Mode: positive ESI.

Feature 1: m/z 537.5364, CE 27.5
dominant: 282.280 [C18H36NO+]
major: 281.296 [C18H37N2+],299.306 [C18H39N2O+]
minor: 97.007,299.062,300.062
trace: 71.086,91.058,92.125,167.056,209.103,285.343,359.026,372.815,376.042,416.041,455.701,530.572
Ion C34H69N2O2+, likely [M+H]+ of C34H68N2O2; structure open. This spectrum alone may not be enough to confirm it. tR 22.4 min.
Candidates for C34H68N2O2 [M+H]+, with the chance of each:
N-[2-(hexadecanoylamino)ethyl]hexadecanamide, CCCCCCCCCCCCCCCC(=O)NCCNC(=O)CCCCCCCCCCCCCCC (48%)
none of these (52%)

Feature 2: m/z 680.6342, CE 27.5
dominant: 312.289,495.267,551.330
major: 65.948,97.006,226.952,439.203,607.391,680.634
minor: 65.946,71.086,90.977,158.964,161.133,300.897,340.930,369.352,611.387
Small ions: 161.133 C12H17+. tR 22.4 min.

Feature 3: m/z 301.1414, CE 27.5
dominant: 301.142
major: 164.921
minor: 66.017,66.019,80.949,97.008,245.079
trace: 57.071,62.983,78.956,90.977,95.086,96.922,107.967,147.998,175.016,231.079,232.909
Best ion formula, uncertain: C16H22NaO4+. A better scan would help confirm this. tR 22.4 min.

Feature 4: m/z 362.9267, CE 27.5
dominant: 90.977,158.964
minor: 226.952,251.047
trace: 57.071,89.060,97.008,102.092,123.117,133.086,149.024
Likely salt cluster ion: C5H5O10Na6+. tR 22.4 min.

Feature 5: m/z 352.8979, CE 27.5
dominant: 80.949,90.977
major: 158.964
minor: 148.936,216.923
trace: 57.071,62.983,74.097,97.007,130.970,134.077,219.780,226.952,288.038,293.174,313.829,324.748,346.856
Reads as inorganic or metal-containing ion. tR 22.4 min.

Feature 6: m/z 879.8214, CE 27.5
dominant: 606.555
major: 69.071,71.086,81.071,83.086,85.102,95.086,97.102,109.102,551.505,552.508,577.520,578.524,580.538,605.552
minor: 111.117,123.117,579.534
Ion formula C55H108NO6+; adduct and structure open. Likely class: Glycerolipids. What was isolated is the M+1 isotope of that ion. tR 22.4 min.

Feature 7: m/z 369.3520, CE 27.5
dominant: 327.079,369.352 [C27H45+ precursor]
major: 81.071 [C6H9+],95.086 [C7H11+],109.102 [C8H13+],135.117 [C10H15+],147.117 [C11H15+],149.133 [C11H17+],161.133 [C12H17+],175.148 [C13H19+]
minor: 83.086 [C6H11+],97.102 [C7H13+],121.102 [C9H13+],123.117 [C9H15+],133.101 [C10H13+],189.164 [C14H21+],215.180 [C16H23+],257.227 [C19H29+]
Ion formula C27H45+; adduct and structure open. Likely class: Steroids and steroid derivatives. tR 22.4 min.

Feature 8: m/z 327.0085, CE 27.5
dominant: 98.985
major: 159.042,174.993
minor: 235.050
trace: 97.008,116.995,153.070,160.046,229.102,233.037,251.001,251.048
Best ion formula, uncertain: C9H19Cl3O4P+. tR 22.4 min.

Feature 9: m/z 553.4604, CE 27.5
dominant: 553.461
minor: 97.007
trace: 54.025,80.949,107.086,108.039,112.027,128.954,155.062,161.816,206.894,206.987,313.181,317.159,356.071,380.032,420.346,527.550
Ion formula C35H62NaO3+; adduct and structure open. Another ion of the same compound would help confirm this. tR 22.5 min.

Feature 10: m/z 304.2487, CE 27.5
dominant: 111.117 [C8H15+]
major: 69.071 [C5H9+]
minor: 199.170 [C12H23O2+]
trace: 55.055,71.050,82.946,89.060,90.977,91.055,97.008,107.967,113.060,125.000,203.129,212.237,286.958
[M+NH4]+ of C16H30O4, probably 2,2,4-Trimethyl-1,3-pentadienol diisobutyrate, CC(C)C(=O)OCC(C)(C)C(OC(=O)C(C)C)C(C)C. Likely class: Carboxylic acids and derivatives. tR 22.5 min.
Candidates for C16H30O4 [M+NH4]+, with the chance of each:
2,2,4-Trimethyl-1,3-pentadienol diisobutyrate, CC(C)C(=O)OCC(C)(C)C(OC(=O)C(C)C)C(C)C (88%)
(3-butanoyloxy-2,2,4-trimethylpentyl) butanoate, CCCC(=O)OCC(C)(C)C(OC(=O)CCC)C(C)C (4%)
none of these (8%)

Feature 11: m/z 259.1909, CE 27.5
dominant: 129.055 [C6H9O3+]
major: 101.060 [C5H9O2+],111.045 [C6H7O2+],129.019,147.065 [C6H11O4+]
minor: 57.071 [C4H9+],97.007,167.073,171.102 [C9H15O3+ loss of C5H12O],185.118 [C10H17O3+ loss of C4H10O],189.113 [C9H17O4+ loss of C5H10],217.159,231.159 [C12H23O4+ loss of C2H4],245.176 [C13H25O4+ loss of CH2]
trace: 95.086,185.081,199.095,203.128
Ion C14H27O4+, likely [M+H]+ of C14H26O4; structure open. Likely class: Fatty Acyls. tR 22.5 min.
Candidates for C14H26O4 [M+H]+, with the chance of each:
Diisobutyl adipate, CC(C)COC(=O)CCCCC(=O)OCC(C)C (30%)
dibutyladipate, CCCCOC(=O)CCCCC(=O)OCCCC (21%)
none of these (49%)

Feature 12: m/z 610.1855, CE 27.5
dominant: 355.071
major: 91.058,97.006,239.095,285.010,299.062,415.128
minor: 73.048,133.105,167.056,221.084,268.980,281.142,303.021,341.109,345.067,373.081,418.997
Reads as siloxane background ion. tR 22.5 min.

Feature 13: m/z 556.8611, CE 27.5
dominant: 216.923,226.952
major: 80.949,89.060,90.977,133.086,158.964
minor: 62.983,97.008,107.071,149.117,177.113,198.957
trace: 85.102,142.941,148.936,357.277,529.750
Reads as inorganic or metal-containing ion. tR 22.5 min.

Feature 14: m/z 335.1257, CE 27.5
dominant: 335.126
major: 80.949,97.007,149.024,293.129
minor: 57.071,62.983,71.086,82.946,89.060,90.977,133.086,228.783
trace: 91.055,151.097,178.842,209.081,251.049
Ion formula C19H20NaO4+; adduct and structure open. Another ion of the same compound would help confirm this. tR 22.6 min.

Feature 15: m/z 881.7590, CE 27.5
dominant: 881.758 [C55H102NaO6+ precursor]
major: 95.086 [C7H11+],577.520,599.502 [C37H68NaO4+]
minor: 71.086 [C5H11+],81.071 [C6H9+],83.086 [C6H11+],85.102 [C6H13+],97.102 [C7H13+],109.102 [C8H13+],579.527,580.533,581.541,582.545,603.536,607.558,608.562,625.518 [C39H70NaO4+]
Ion C55H102NaO6+, likely [M+Na]+ of C55H102O6; structure open. Likely class: Glycerolipids. tR 22.6 min.

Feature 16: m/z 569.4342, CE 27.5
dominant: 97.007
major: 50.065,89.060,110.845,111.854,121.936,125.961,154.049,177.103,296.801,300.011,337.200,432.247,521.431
Ion formula C35H62KO3+; adduct and structure open. Another ion of the same compound would help confirm this. Some main peaks are unassigned, so the spectrum may be mixed. tR 22.6 min.

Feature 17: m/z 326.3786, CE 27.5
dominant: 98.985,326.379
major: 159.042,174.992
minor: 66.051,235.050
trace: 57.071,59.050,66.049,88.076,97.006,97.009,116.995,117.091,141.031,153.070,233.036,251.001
Best ion formula, uncertain: C22H48N+. Some main peaks are unassigned, so the spectrum may be mixed. tR 22.7 min.

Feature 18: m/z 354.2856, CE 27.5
dominant: 103.076 [C5H11O2+]
major: 82.946,90.977
minor: 59.050 [C3H7O+],80.948,87.045 [C4H7O2+],88.113,101.060 [C5H9O2+],102.128,119.071 [C5H11O3+],158.964
trace: 57.071,74.097,88.076,89.060,97.006,101.097,163.133
Tentatively CCCCOCCOCCOCOCCOCCOCCCC (C17H36O6, [M+NH4]+). tR 22.7 min.
Candidates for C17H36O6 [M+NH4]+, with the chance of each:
CCCCOCCOCCOCOCCOCCOCCCC (61%)
none of these (39%)

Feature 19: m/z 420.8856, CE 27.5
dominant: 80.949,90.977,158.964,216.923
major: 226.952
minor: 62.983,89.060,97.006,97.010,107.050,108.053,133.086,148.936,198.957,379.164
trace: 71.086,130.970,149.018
Reads as inorganic or metal-containing ion. tR 22.7 min.

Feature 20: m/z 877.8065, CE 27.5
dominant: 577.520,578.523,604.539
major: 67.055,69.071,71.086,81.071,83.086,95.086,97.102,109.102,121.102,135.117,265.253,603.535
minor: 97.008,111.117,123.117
Ion formula C55H106NO6+; adduct and structure open. Likely class: Glycerolipids. What was isolated is the M+1 isotope of that ion. tR 22.7 min.

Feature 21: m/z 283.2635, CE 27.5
dominant: 283.264 [C18H35O2+ precursor]
major: 57.071 [C4H9+],69.071 [C5H9+],81.071 [C6H9+],83.086 [C6H11+],89.060,95.086 [C7H11+],97.102 [C7H13+],109.102 [C8H13+],121.102 [C9H13+],123.117 [C9H15+],135.117 [C10H15+],171.024
minor: 114.962,133.086,147.998,149.133 [C11H17+],247.243 [C18H31+ loss of 2 H2O]
Ion C18H35O2+, likely [M+H]+ of C18H34O2; structure open. tR 22.7 min.

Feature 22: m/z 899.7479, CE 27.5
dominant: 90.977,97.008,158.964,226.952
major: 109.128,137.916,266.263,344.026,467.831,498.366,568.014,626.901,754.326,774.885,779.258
Ion formula C55H104KO6+; adduct and structure open. Another ion of the same compound would help confirm this. Some main peaks are unassigned, so the spectrum may be mixed. tR 22.7 min.

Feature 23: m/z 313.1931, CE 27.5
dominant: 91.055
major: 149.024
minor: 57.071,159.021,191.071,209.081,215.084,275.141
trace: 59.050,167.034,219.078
Small ions: 91.055 C7H7+. Candidate ion formulas, none certain: C17H30O3P+, score 0.37. The spectrum may be mixed. tR 22.7 min.

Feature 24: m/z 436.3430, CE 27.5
dominant: 65.949,149.024 [C8H5O3+]
major: 57.071 [C4H9+],71.086 [C5H11+],96.922,97.008,167.034 [C8H7O4+],209.081 [C11H13O4+],232.908
minor: 74.097,80.949,87.045 [C4H7O2+],89.060,106.951,128.954,164.921,191.071 [C11H11O3+],261.948
Best ion formula, uncertain: C26H46NO4+. Likely class: Benzene and substituted derivatives. tR 22.7 min.
Candidates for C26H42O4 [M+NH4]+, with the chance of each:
Diisononyl phthalate, CC(C)CCCCCCOC(=O)c1ccccc1C(=O)OCCCCCCC(C)C (30%)
Dinonyl phthalate, CCCCCCCCCOC(=O)c1ccccc1C(=O)OCCCCCCCCC (4%)
Octyl decyl phthalate, CCCCCCCCCCOC(=O)c1ccccc1C(=O)OCCCCCCCC (3%)
CCCCCCCCCCOC(=O)c1ccccc1C(=O)OC(CC)C(C)CCC (3%)
none of these (60%)

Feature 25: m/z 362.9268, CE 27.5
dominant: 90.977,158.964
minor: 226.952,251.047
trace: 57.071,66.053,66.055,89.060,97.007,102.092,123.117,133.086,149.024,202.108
Likely salt cluster ion: C5H5O10Na6+. tR 22.8 min.

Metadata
Source: Homo sapiens
Instrument: Thermo Q Exactive Orbitrap
Preparation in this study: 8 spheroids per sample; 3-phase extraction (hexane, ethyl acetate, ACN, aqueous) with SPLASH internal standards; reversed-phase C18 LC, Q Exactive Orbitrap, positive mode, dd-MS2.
Time: day 19
Method: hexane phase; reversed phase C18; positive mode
Strain: TERT-hWA
Treatment: adipogenic differentiation cocktail
Extract: hexane phase
Material: Adipocyte spheroids
Study: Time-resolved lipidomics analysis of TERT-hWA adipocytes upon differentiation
